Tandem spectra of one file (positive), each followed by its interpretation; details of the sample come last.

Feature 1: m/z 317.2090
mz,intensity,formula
128.0706,999,C6H10NO2+
84.0812,884,C5H10N+
91.0545,561,C7H7+
82.0656,392,C5H8N+
70.0657,332,C4H8N+
135.0917,235,C8H11N2+
158.0961,225,C11H12N+
271.1433,189,
97.0650,175,C6H9O+
108.0806,171,C7H10N+
55.0550,168,C4H7+
317.2072,168,C15H29N2O5+ precursor
68.0502,87,C4H6N+
79.0545,84,C6H7+
What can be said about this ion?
Tentative composition C15H29N2O5+. Estimated probability 0.64. tR 186 s.

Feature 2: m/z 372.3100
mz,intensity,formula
140.0682,999,
86.0968,289,C5H12N+
70.0658,223,C4H8N+
84.0814,218,C5H10N+
103.0393,210,C4H7O3+
74.0970,146,C4H12N+
89.0599,74,
154.1226,62,C9H16NO+
110.0717,57,
172.1331,49,C9H18NO2+
79.0548,45,C6H7+
56.0502,42,C3H6N+
87.0445,42,C4H7O2+
311.1380,41,
Annotation?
Tentative composition C21H42NO4+. This scan alone may not settle the call. Estimated probability 0.72. tR 186 s.

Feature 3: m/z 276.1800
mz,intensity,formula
104.0710,999,C4H10NO2+
253.0549,521,
60.0451,354,C2H6NO+
74.0605,323,C3H8NO+
84.0811,287,C5H10N+
208.8831,149,
116.9658,137,
180.8872,109,
224.8992,108,
58.0658,107,C3H8N+
252.8718,104,
120.0808,90,C8H10N+
69.0705,88,C5H9+
120.0554,85,
Which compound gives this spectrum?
C13H26NO5+; most likely C13H25NO5 as [M+H]+. No structure assigned. This scan alone may not settle the call. Estimated probability 0.89. tR 186 s.
Ranked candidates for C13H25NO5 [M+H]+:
0.19 3-hydroxydecanoyl serine, CCCCCCCC(O)CC(=O)NC(CO)C(=O)O
0.81 something else

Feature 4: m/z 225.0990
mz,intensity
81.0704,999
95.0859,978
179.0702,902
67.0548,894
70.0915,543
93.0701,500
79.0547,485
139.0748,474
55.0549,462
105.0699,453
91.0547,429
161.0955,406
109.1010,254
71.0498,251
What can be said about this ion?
Probably not a sample metabolite as such: calcium adduct ion, CaC5H19N3O4+. Estimated probability 0.58. tR 187 s.

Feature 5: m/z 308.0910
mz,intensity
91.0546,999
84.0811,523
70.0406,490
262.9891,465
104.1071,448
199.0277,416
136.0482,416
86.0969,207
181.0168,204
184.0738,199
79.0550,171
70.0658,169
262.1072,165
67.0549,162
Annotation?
Ranked ion formulas (unconfirmed): C18H14NO4+ (score 0.58, explains 80%); C10H18N3O6S+ (score 0.11, explains 86%). Assuming C18H14NO4+: fragment formulas: 91.0546 C7H7+, 79.0550 C6H7+, 67.0549 C5H7+. tR 187 s.

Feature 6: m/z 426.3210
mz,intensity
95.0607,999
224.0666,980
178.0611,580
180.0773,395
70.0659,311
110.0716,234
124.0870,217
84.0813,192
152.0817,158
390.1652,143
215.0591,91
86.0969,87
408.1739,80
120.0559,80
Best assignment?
Fragments with one fitting formula: 95.0607 C5H7N2+, 86.0969 C5H12N+, 84.0813 C5H10N+, 70.0659 C4H8N+. Often a marker: 84.0813 (lysine or pipecolate immonium), 70.0659 (proline immonium); isomers are possible. tR 187 s.

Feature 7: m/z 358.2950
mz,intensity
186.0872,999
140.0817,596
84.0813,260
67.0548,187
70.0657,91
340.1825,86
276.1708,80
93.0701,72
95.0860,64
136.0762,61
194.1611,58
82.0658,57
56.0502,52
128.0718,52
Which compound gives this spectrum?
Tentative composition C20H40NO4+. This scan alone may not settle the call. tR 187 s.

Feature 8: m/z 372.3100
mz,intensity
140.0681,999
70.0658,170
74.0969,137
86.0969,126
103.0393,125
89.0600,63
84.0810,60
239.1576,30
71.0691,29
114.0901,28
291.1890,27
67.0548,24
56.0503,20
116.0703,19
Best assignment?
Tentative composition C21H42NO4+. This scan alone may not settle the call. Much of the strong signal is not assigned to this ion. tR 187 s.

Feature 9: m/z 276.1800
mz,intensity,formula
104.0709,999,C4H10NO2+
253.0552,478,
60.0450,255,C2H6NO+
56.0503,204,C3H6N+
74.0607,204,C3H8NO+
120.0556,202,
197.8907,122,
84.0814,117,C5H10N+
259.1158,112,
116.9661,110,
252.8718,102,
110.0715,100,
208.8825,95,
70.0657,94,C4H8N+
Annotation?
C13H26NO5+; most likely C13H25NO5 as [M+H]+. No structure assigned. This scan alone may not settle the call. Estimated probability 0.89. tR 187 s.
Ranked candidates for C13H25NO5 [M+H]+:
0.19 3-hydroxydecanoyl serine, CCCCCCCC(O)CC(=O)NC(CO)C(=O)O
0.81 something else

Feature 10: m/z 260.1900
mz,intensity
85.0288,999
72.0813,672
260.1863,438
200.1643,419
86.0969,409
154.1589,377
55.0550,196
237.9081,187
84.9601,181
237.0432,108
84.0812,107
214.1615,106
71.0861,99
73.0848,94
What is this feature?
Fragments with one fitting formula: 154.1589 C10H20N+, 86.0969 C5H12N+, 84.0812 C5H10N+, 72.0813 C4H10N+, 71.0861 C5H11+, 55.0550 C4H7+. Often a marker: 86.0969 (leucine or isoleucine immonium); isomers are possible. tR 188 s.

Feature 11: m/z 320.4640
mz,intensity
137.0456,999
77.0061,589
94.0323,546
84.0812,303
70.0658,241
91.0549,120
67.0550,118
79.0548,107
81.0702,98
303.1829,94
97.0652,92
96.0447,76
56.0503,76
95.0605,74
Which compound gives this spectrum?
Fragments with one fitting formula: 95.0605 C5H7N2+, 91.0549 C7H7+, 84.0812 C5H10N+, 81.0702 C6H9+, 79.0548 C6H7+, 70.0658 C4H8N+, 67.0550 C5H7+, 56.0503 C3H6N+. Often a marker: 84.0812 (lysine or pipecolate immonium), 70.0658 (proline immonium); isomers are possible. tR 188 s.

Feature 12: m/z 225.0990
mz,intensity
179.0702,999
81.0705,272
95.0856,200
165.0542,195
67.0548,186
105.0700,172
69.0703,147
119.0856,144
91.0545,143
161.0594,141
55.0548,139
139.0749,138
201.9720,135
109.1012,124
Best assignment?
Probably not a sample metabolite as such: calcium adduct ion, CaC5H19N3O4+. Estimated probability 0.58. tR 188 s.

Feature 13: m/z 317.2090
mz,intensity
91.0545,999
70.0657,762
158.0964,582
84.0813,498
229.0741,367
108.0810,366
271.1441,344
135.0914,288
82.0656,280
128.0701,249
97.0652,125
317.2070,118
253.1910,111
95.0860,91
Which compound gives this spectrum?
Fragments with one fitting formula: 108.0810 C7H10N+, 95.0860 C7H11+, 91.0545 C7H7+, 84.0813 C5H10N+, 82.0656 C5H8N+, 70.0657 C4H8N+. Often a marker: 91.0545 (benzyl or tropylium), 84.0813 (lysine or pipecolate immonium), 70.0657 (proline immonium); isomers are possible. tR 189 s.

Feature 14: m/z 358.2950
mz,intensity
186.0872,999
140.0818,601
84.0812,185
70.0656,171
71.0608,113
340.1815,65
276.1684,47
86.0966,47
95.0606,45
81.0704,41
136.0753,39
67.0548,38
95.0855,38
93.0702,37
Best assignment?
Tentative composition C20H40NO4+. This scan alone may not settle the call. tR 189 s.

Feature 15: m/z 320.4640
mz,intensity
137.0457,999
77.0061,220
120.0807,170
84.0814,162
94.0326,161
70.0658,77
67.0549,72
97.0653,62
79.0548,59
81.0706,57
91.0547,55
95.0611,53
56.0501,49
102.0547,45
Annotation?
Fragments with one fitting formula: 95.0611 C5H7N2+, 91.0547 C7H7+, 84.0814 C5H10N+, 81.0706 C6H9+, 79.0548 C6H7+, 70.0658 C4H8N+, 67.0549 C5H7+. Often a marker: 84.0814 (lysine or pipecolate immonium); isomers are possible. tR 189 s.

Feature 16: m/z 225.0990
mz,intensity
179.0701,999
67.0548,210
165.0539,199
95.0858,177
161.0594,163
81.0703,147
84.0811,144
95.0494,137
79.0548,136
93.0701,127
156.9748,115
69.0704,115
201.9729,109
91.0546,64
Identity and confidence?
Probably not a sample metabolite as such: calcium adduct ion, CaC5H19N3O4+. Estimated probability 0.58. tR 190 s.

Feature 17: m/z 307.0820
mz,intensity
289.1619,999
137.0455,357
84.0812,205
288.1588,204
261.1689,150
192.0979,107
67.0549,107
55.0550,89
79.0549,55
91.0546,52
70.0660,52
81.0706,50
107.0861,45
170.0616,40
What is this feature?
Tentative composition C16H11N4O3+. The call may need more than this one scan. tR 190 s.

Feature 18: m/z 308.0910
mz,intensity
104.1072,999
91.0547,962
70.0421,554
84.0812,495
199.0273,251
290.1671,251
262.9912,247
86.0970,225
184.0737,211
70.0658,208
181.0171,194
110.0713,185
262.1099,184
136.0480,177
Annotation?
Fragments with one fitting formula: 104.1072 C5H14NO+, 91.0547 C7H7+, 86.0970 C5H12N+, 84.0812 C5H10N+, 70.0658 C4H8N+. Often a marker: 104.1072 (choline), 91.0547 (benzyl or tropylium), 84.0812 (lysine or pipecolate immonium); isomers are possible. tR 190 s.

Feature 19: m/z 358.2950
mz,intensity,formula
340.2137,999,
84.0812,880,
95.0860,772,C7H11+
79.0549,605,C6H7+
70.0658,589,
186.0874,578,
67.0549,561,C5H7+
304.1902,559,
322.2002,543,
81.0704,302,C6H9+
55.0549,284,C4H7+
93.0703,282,C7H9+
140.0815,253,
123.0804,236,C8H11O+
What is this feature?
Tentative composition C20H40NO4+. This scan alone may not settle the call. Estimated probability 0.85. tR 190 s.

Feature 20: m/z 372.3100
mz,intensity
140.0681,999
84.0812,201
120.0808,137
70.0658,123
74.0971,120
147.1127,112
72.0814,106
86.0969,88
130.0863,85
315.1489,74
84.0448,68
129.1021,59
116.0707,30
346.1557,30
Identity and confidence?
Tentative composition C21H42NO4+. This scan alone may not settle the call. Much of the strong signal is not assigned to this ion. tR 190 s.

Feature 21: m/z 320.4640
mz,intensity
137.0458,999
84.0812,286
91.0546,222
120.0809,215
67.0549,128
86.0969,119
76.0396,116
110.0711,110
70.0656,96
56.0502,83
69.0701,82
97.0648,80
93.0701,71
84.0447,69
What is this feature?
Fragments with one fitting formula: 120.0809 C8H10N+, 93.0701 C7H9+, 91.0546 C7H7+, 86.0969 C5H12N+, 84.0812 C5H10N+, 84.0447 C4H6NO+, 76.0396 C2H6NO2+, 70.0656 C4H8N+, 69.0701 C5H9+, 67.0549 C5H7+, 56.0502 C3H6N+. Often a marker: 120.0809 (phenylalanine immonium), 91.0546 (benzyl or tropylium), 84.0812 (lysine or pipecolate immonium); isomers are possible. tR 191 s.

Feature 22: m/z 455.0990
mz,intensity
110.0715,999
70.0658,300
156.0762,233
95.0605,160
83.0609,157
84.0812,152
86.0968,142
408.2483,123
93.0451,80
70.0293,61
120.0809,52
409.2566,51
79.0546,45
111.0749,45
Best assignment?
Fragments with one fitting formula: 120.0809 C8H10N+, 95.0605 C5H7N2+, 86.0968 C5H12N+, 84.0812 C5H10N+, 83.0609 C4H7N2+, 70.0658 C4H8N+, 70.0293 C3H4NO+. Often a marker: 84.0812 (lysine or pipecolate immonium), 70.0658 (proline immonium); isomers are possible. tR 191 s.

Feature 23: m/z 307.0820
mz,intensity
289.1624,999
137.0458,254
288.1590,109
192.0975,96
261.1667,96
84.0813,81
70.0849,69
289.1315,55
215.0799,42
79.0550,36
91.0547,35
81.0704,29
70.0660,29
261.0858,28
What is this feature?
Tentative composition C16H11N4O3+. The call may need more than this one scan. tR 191 s.

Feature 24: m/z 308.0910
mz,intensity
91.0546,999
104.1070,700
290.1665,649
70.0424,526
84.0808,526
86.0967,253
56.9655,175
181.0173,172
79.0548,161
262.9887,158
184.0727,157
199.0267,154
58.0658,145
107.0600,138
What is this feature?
Tentative composition C17H11N5Na+. This scan alone may not settle the call. tR 191 s.

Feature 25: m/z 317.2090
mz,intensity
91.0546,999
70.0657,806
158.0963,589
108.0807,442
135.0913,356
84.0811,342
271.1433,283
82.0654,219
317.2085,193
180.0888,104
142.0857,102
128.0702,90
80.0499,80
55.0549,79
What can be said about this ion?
Fragments with one fitting formula: 91.0546 C7H7+, 84.0811 C5H10N+, 82.0654 C5H8N+, 80.0499 C5H6N+, 70.0657 C4H8N+, 55.0549 C4H7+. Often a marker: 91.0546 (benzyl or tropylium), 84.0811 (lysine or pipecolate immonium), 70.0657 (proline immonium); isomers are possible. tR 192 s.

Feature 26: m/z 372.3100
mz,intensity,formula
140.0682,999,
84.0813,297,C5H10N+
72.0812,274,C4H10N+
70.0657,228,C4H8N+
84.0448,165,C4H6NO+
74.0969,128,C4H12N+
67.0548,117,C5H7+
86.0968,109,C5H12N+
81.0703,60,C6H9+
151.1118,54,C10H15O+
130.0865,49,C6H12NO2+
79.0546,45,C6H7+
175.1192,44,
69.0707,44,C5H9+
What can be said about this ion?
Tentative composition C21H42NO4+. This scan alone may not settle the call. Estimated probability 0.69. tR 192 s.

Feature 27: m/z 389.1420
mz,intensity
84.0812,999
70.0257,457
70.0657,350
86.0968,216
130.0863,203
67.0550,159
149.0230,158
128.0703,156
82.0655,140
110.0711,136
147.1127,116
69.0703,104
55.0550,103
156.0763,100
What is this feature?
Fragments with one fitting formula: 86.0968 C5H12N+, 84.0812 C5H10N+, 82.0655 C5H8N+, 70.0657 C4H8N+, 69.0703 C5H9+, 67.0550 C5H7+, 55.0550 C4H7+. Often a marker: 86.0968 (leucine or isoleucine immonium), 84.0812 (lysine or pipecolate immonium), 70.0657 (proline immonium); isomers are possible. tR 192 s.

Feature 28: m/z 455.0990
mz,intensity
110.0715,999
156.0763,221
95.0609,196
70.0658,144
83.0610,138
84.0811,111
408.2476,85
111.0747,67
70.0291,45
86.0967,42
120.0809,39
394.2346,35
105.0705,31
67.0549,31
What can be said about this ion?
Fragments with one fitting formula: 95.0609 C5H7N2+, 84.0811 C5H10N+, 83.0610 C4H7N2+, 70.0658 C4H8N+. tR 193 s.

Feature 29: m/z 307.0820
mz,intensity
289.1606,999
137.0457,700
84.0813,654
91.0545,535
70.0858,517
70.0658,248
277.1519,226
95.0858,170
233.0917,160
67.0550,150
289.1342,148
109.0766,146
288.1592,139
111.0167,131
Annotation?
Tentative composition C16H11N4O3+. The call may need more than this one scan. tR 193 s.

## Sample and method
Species: Papio
MS platform: Q Exactive
Preparation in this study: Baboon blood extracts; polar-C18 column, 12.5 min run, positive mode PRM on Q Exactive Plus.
Material: blood
Method: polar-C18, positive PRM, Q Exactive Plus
Dataset: Massive UTEP BB Pos PRM 04192019
